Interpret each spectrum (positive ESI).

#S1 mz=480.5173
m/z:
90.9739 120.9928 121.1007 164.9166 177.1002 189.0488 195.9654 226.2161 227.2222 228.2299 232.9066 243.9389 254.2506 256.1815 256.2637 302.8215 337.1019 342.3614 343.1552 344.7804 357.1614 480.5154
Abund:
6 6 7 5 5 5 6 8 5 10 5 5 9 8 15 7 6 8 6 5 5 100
Best ion formula, uncertain: C32H66NO+. This scan alone may not settle the call. It comes off at 9.0 min.

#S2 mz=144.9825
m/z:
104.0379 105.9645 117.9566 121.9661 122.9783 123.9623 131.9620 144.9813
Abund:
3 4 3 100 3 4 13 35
Reads as inorganic or metal-containing ion. Estimated probability 0.80. It comes off at 9.1 min.

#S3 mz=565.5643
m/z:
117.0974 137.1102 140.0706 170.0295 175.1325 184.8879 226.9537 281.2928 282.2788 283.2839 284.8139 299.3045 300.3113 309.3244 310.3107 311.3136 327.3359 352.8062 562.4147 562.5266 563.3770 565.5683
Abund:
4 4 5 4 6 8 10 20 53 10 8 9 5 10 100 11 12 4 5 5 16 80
Best ion formula, uncertain: C36H73N2O2+. This scan alone may not settle the call. Estimated probability 0.77. It comes off at 8.8 min.
Candidates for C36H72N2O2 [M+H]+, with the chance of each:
N-[2-(hexadecanoylamino)ethyl]octadecanamide, CCCCCCCCCCCCCCCCCC(=O)NCCNC(=O)CCCCCCCCCCCCCCC: 0.16
N-[4-(hexadecanoylamino)butyl]hexadecanamide, CCCCCCCCCCCCCCCC(=O)NCCCCNC(=O)CCCCCCCCCCCCCCC: 0.07
something else: 0.77

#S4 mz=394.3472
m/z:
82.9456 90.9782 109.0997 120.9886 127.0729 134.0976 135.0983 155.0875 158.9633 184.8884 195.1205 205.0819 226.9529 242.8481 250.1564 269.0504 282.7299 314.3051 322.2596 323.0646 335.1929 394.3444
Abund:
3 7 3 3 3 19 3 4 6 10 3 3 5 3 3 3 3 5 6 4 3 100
Tentatively DODPA, CC(C)(C)CC(C)(C)c1ccc(Nc2ccc(C(C)(C)CC(C)(C)C)cc2)cc1 or a related isomer (C28H43N, [M+H]+). It comes off at 8.9 min.

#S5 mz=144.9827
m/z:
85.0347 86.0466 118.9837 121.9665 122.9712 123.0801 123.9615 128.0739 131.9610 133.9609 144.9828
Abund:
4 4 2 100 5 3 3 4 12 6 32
Reads as inorganic or metal-containing ion. Estimated probability 0.80. It comes off at 8.6 min.

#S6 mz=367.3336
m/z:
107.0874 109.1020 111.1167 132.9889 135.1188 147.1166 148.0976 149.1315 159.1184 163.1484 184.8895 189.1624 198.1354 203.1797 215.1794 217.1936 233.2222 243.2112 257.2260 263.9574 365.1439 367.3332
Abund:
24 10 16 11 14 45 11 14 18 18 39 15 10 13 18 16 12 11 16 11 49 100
Best ion formula, uncertain: C27H43+. This scan alone may not settle the call. It comes off at 9.0 min.

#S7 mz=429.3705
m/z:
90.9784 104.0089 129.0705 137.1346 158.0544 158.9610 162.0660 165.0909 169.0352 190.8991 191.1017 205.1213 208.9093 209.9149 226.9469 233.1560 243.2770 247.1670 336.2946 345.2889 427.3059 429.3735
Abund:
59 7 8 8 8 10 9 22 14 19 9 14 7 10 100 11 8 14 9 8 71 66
Ion formula C29H49O2+; adduct and structure open. This scan alone may not settle the call. Some main peaks are unassigned, so the spectrum may be mixed. It comes off at 9.1 min.

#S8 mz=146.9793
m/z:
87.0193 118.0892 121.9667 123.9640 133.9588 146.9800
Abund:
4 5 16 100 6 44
Reads as inorganic or metal-containing ion. Estimated probability 0.80. It comes off at 9.1 min.

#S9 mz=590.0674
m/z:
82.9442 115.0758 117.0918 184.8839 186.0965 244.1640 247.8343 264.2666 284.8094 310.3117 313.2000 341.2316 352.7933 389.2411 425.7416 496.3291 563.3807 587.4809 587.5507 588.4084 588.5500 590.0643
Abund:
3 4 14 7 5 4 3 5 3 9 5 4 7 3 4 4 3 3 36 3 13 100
Reads as inorganic or metal-containing ion. This scan alone may not settle the call. Estimated probability 0.78. It comes off at 8.8 min.

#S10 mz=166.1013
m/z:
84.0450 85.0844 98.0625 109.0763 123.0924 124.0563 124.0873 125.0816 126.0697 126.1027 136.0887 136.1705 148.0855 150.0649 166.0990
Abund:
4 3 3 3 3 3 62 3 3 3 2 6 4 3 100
No confident formula. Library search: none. It comes off at 8.9 min.

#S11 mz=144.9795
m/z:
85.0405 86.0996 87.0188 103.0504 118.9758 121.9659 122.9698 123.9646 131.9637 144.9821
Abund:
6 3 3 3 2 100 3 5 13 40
Reads as inorganic or metal-containing ion. Estimated probability 0.80. It comes off at 8.8 min.

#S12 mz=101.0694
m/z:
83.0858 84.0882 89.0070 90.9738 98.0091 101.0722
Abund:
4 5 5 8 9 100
Best ion formula, uncertain: C4H9N2O+. It comes off at 8.5 min.

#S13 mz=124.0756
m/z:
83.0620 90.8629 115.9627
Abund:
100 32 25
Best ion formula, uncertain: C7H10NO+. It comes off at 8.6 min.

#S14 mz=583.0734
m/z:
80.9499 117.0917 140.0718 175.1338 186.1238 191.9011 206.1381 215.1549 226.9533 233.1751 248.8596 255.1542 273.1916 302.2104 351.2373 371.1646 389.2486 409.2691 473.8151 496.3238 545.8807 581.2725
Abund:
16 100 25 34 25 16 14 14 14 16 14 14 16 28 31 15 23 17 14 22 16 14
Reads as inorganic or metal-containing ion. This scan alone may not settle the call. Estimated probability 0.75. It comes off at 8.8 min.

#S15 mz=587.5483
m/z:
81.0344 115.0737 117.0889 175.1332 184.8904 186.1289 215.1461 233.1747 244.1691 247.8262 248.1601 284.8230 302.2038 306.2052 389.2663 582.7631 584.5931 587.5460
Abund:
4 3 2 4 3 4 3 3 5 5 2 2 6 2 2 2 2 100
Best ion formula, uncertain: C36H72N2NaO2+. Another ion of the same compound would help confirm this. It comes off at 8.8 min.

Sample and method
Organism: Homo sapiens
MS platform: impact
Sample metadata: material: feces; method: C18 reverse phase, ESI positive, Maxis Impact HD; time: day 18; clinical group: healthy; extract: ethanol-water (9:1)
Dataset: Malawi Legume Study
Repository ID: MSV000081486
